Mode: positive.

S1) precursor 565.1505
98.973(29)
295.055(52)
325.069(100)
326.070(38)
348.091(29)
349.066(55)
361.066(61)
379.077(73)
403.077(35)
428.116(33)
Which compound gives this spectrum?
Unknown. Elutes at 1278 s.

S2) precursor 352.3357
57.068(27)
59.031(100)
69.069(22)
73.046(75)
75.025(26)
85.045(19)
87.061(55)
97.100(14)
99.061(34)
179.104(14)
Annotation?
By mass alone: 97.100 C7H13+, 69.069 C5H9+. Elutes at 1308 s.

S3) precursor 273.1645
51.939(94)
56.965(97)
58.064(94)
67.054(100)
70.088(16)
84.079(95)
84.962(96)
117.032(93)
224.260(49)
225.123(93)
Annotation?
By mass alone: 67.054 C5H7+, 58.064 C3H8N+. Elutes at 1277 s.

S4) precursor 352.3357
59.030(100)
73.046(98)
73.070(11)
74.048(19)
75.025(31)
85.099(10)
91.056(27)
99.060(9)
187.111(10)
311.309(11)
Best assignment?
No confident match or formula. Elutes at 1294 s.

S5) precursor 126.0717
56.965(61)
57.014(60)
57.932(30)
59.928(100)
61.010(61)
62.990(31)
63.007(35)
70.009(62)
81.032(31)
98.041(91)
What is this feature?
Likely inorganic or metal-containing ion. A better scan would help confirm this. Estimated probability 0.51. Elutes at 1301 s.

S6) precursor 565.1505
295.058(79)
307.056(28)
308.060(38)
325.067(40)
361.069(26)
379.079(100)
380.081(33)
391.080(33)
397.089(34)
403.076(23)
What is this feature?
The ion is C26H29O14+. Elutes at 1274 s.

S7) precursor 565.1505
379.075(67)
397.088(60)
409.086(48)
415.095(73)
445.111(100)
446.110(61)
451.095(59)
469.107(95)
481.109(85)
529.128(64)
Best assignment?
Likely formula C26H28O14 ([M+H]+, ion C26H29O14+). Elutes at 1277 s.

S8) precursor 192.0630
58.960(7)
63.926(7)
93.032(7) <C6H5O+ (C4H5NO2 lost)>
93.067(6)
95.049(7) <C6H7O+ (C4H3NO2 lost)>
99.984(6)
120.042(21) <C7H6NO+ (C3H4O2 lost)>
121.027(100) <C7H5O2+ (C3H5NO lost)>
162.052(28)
192.060(6)
Best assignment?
Ion formula probably C10H10NO3+. Estimated probability 0.59. Elutes at 1306 s.

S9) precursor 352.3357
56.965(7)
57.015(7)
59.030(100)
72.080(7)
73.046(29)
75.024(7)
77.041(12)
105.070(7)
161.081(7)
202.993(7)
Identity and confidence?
By mass alone: 105.070 C8H9+, 72.080 C4H10N+. Elutes at 1285 s.

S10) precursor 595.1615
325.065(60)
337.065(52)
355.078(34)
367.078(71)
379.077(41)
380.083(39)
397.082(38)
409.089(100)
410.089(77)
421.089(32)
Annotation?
The ion is C27H31O15+. A better scan would help confirm this. Some main peaks are unassigned, so the spectrum may be mixed. Elutes at 1276 s.

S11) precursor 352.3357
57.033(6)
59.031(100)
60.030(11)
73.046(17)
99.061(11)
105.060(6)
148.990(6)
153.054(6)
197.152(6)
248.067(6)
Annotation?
By mass alone: 57.033 C3H5O+. Elutes at 1290 s.

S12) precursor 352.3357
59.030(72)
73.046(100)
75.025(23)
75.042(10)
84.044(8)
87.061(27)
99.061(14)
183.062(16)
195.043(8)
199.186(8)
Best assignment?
By mass alone: 84.044 C4H6NO+. Elutes at 1289 s.

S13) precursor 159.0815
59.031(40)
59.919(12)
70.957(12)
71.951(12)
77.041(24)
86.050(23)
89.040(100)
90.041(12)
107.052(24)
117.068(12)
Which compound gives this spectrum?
No confident match or formula. Elutes at 1296 s.

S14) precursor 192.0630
56.963(10)
65.038(100) <C5H5+>
77.034(15)
79.053(21) <C6H7+>
81.033(10) <C5H5O+>
92.050(10) <C6H6N+>
102.032(12)
107.048(20) <C7H7O+ (C3H3NO2 lost)>
121.027(63) <C7H5O2+ (C3H5NO lost)>
122.031(27)
Best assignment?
Ion formula probably C10H10NO3+. The call may need more than this one scan. Estimated probability 0.62. Elutes at 1306 s.

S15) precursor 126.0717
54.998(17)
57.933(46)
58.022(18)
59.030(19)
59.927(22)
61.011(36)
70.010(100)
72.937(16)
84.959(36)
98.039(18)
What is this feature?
Likely inorganic or metal-containing ion. A better scan would help confirm this. Estimated probability 0.66. Elutes at 1309 s.

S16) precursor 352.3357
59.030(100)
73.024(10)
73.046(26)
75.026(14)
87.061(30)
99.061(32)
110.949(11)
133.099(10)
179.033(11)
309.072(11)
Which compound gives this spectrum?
By mass alone: 133.099 C10H13+. Elutes at 1270 s.

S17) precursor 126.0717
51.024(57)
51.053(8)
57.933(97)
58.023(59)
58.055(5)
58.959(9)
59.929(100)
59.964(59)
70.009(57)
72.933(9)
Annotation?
Likely inorganic or metal-containing ion. A better scan would help confirm this. Estimated probability 0.53. Elutes at 1301 s.

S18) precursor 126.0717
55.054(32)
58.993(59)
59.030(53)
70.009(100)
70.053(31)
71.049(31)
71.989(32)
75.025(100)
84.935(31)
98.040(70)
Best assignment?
Likely inorganic or metal-containing ion. A better scan would help confirm this. Estimated probability 0.73. Elutes at 1290 s.

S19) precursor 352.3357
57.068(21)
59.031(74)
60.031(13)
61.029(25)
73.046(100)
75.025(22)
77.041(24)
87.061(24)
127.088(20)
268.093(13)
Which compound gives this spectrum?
By mass alone: 61.029 C2H5O2+. Elutes at 1299 s.

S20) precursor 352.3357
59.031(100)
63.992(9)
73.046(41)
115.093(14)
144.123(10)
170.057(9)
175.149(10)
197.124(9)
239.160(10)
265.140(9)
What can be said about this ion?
By mass alone: 144.123 C5H14N5+. Elutes at 1284 s.

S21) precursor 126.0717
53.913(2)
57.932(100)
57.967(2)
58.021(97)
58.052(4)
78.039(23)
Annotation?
Likely inorganic or metal-containing ion. A better scan would help confirm this. Estimated probability 0.57. Elutes at 1291 s.

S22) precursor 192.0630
76.970(9)
93.032(25) <C6H5O+ (C4H5NO2 lost)>
101.058(9)
107.046(9)
111.043(9) <C6H7O2+ (C4H3NO lost)>
118.064(9) <C8H8N+ (C2H2O3 lost)>
120.045(30)
121.026(100) <C7H5O2+ (C3H5NO lost)>
122.030(9)
162.054(29) <C9H8NO2+ (CH2O lost)>
What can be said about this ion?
Likely formula C10H9NO3 ([M+H]+, ion C10H10NO3+). A better scan would help confirm this. Estimated probability 0.71. Elutes at 1300 s.

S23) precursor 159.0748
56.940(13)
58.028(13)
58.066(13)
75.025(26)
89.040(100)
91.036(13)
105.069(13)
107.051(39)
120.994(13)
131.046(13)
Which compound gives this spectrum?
Ion formula probably C6H11N2O3+. Some main peaks are unassigned, so the spectrum may be mixed. Elutes at 1286 s.

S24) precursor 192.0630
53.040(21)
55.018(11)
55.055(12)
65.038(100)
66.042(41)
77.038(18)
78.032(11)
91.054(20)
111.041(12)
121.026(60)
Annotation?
Ion formula probably C10H10NO3+. A better scan would help confirm this. Elutes at 1300 s.

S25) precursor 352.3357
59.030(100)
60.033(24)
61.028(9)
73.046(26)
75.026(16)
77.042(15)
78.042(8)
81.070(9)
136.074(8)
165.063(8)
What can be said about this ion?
By mass alone: 81.070 C6H9+, 61.028 C2H5O2+. Elutes at 1304 s.

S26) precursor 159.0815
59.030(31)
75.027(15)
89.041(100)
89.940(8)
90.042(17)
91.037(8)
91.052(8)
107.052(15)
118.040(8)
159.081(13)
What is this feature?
No annotation. Elutes at 1305 s.

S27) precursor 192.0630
89.040(6)
89.058(6)
93.032(11) <C6H5O+ (C4H5NO2 lost)>
93.071(6)
103.036(6)
107.049(11) <C7H7O+ (C3H3NO2 lost)>
120.045(21)
121.027(100) <C7H5O2+ (C3H5NO lost)>
162.052(35)
192.063(20) <C10H10NO3+ precursor>
Identity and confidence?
Ion formula probably C10H10NO3+. Estimated probability 0.59. Elutes at 1295 s.

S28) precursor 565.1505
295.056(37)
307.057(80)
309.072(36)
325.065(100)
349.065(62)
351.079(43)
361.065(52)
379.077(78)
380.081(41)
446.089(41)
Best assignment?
Unknown. Elutes at 1269 s.

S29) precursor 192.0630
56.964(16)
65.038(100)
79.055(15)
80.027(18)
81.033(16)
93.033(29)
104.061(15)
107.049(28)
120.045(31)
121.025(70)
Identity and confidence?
Ion formula probably C10H10NO3+. A better scan would help confirm this. Elutes at 1295 s.

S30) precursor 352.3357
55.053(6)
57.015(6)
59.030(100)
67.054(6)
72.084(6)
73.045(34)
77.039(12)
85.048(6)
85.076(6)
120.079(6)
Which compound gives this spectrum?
By mass alone: 120.079 C8H10N+, 85.076 C4H9N2+, 67.054 C5H7+, 55.053 C4H7+. Elutes at 1299 s.

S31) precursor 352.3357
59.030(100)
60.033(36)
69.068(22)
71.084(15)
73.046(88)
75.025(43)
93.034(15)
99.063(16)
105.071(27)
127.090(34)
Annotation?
By mass alone: 71.084 C5H11+. Elutes at 1282 s.

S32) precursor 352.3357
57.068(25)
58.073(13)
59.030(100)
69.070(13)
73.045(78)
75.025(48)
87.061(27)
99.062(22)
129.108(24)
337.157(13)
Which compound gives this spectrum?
By mass alone: 69.070 C5H9+. Elutes at 1303 s.

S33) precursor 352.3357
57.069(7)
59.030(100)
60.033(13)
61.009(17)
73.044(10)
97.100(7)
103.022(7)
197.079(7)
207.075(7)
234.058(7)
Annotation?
By mass alone: 97.100 C7H13+, 57.069 C4H9+. Elutes at 1309 s.

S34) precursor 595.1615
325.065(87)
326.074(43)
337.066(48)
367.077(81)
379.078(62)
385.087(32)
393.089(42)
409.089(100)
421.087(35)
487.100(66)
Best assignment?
The ion is C27H31O15+. Elutes at 1272 s.

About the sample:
Organism: Brachypodium distachyon
MS platform: 6520 Quadrupole Time-of-Flight LC/MS
Preparation in this study: Nutrient solution centrifuged, 1.6 mL dried and redissolved in 100 uL water; 20 uL injected on C18 (Hypersil Gold AQ) column, water/acetonitrile formic acid gradient, Agilent 6520 qTOF, positive mode, m/z 100-1500.
Material: plant growth solution
Strain: Bd21 and SBW25
Dataset: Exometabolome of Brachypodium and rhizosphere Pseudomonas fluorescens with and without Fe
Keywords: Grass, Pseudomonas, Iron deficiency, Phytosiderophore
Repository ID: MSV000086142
